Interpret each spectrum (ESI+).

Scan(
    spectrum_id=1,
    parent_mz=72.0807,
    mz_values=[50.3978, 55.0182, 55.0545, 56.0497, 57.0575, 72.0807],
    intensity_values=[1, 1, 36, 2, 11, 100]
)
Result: Ion formula probably C4H10N+. Elutes at 1097 s.
Peak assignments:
  55.0545 C4H7+ (NH3 lost)
  56.0497 C3H6N+ (CH4 lost)
  72.0807 C4H10N+ (precursor)

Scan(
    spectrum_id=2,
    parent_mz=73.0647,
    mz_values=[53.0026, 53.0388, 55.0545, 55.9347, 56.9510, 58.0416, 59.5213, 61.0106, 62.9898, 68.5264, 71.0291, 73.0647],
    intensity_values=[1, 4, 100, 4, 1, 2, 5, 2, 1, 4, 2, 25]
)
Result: Likely formula C4H8O ([M+H]+, ion C4H9O+). Elutes at 1099 s.
Ranked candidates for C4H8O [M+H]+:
  0.41 Butanone, CCC(C)=O
  0.11 2-methylpropanal, CC(C)C=O
  0.48 none of these
Peak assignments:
  55.0545 C4H7+ (H2O lost)
  73.0647 C4H9O+ (precursor)

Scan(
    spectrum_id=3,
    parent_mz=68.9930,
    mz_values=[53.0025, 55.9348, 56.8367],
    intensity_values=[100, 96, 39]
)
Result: Likely inorganic or metal-containing ion. This scan alone may not settle the call. Elutes at 1099 s.

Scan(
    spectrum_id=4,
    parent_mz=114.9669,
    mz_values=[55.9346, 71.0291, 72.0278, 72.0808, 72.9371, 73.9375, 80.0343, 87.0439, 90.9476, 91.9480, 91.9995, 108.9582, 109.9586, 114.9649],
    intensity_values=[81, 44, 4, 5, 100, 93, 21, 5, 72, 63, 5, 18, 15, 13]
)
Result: Likely inorganic or metal-containing ion. Elutes at 1099 s.

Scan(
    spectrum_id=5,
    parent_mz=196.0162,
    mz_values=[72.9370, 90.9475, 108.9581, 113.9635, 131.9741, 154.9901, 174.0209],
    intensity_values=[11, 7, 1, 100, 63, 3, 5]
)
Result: Likely inorganic or metal-containing ion. Elutes at 1099 s.

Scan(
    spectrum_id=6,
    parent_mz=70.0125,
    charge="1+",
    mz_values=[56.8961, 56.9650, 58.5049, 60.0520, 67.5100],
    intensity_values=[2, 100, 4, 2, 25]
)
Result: Likely inorganic or metal-containing ion. This scan alone may not settle the call. Elutes at 1101 s.

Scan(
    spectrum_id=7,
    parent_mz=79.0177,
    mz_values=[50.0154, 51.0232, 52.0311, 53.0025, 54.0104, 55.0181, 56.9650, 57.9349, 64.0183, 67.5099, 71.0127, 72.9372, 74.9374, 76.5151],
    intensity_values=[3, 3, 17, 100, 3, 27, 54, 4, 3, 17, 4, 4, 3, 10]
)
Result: Ion formula C5H3O+; adduct and structure open. May be an in-source fragment. Elutes at 1102 s.

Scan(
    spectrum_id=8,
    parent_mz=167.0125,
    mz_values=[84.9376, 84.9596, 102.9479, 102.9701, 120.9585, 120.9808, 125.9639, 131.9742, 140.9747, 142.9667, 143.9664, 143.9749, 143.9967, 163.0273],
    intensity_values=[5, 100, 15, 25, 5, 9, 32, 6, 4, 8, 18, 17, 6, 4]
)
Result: Likely inorganic or metal-containing ion. Elutes at 1103 s.

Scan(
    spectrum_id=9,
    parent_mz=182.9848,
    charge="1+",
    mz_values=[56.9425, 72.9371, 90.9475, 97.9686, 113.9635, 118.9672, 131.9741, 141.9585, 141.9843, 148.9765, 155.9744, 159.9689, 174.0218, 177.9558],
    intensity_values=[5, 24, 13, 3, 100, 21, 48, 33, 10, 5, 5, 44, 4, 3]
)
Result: Likely inorganic or metal-containing ion. Elutes at 1103 s.

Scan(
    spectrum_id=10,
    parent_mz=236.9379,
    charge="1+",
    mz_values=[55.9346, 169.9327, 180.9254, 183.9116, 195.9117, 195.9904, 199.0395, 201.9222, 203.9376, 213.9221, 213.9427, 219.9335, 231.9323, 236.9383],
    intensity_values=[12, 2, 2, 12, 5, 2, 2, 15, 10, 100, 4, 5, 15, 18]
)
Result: Likely inorganic or metal-containing ion. Elutes at 1104 s.

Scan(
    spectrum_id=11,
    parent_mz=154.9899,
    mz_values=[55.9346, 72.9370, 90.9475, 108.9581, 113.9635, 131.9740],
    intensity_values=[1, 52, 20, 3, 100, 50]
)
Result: Likely inorganic or metal-containing ion. Elutes at 1104 s.

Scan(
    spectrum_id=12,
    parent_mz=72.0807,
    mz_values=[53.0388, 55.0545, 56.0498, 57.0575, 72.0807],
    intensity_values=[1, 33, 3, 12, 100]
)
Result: Likely formula C4H9N ([M+H]+, ion C4H10N+). Elutes at 1105 s.
Ranked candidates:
  0.25 Pyrrolidine, C1CCNC1 as [M+H]+
  0.05 1-amino-2-methylpropan-2-ol, CC(C)(O)CN as [M+H-H2O]+
  0.70 none of these
Peak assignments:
  55.0545 C4H7+ (NH3 lost)
  56.0498 C3H6N+ (CH4 lost)
  72.0807 C4H10N+ (precursor)

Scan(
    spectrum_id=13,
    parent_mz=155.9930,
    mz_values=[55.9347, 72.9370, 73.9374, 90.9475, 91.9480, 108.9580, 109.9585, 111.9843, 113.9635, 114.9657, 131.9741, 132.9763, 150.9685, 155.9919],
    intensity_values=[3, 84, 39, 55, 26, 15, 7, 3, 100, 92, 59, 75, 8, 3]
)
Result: Likely inorganic or metal-containing ion. Elutes at 1105 s.

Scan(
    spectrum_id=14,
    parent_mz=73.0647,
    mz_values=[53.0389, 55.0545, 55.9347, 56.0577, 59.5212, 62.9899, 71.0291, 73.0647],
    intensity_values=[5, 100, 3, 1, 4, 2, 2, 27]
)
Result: Likely formula C4H8O ([M+H]+, ion C4H9O+). Class: Organooxygen compounds. Elutes at 1105 s.
Ranked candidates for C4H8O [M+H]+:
  0.41 Butanone, CCC(C)=O
  0.11 2-methylpropanal, CC(C)C=O
  0.48 none of these
Peak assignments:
  55.0545 C4H7+ (H2O lost)
  73.0647 C4H9O+ (precursor)

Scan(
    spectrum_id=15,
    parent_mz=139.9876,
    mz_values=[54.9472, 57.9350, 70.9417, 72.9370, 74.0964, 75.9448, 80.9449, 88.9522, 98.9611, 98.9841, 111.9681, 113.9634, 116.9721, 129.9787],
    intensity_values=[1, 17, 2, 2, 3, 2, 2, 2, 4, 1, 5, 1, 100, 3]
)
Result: Likely inorganic or metal-containing ion. Elutes at 1105 s.

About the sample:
Sample origin: Homo sapiens
Sample metadata: method: LC-MS/MS positive, data-dependent MS2 setting IE2; material: plasma
Project: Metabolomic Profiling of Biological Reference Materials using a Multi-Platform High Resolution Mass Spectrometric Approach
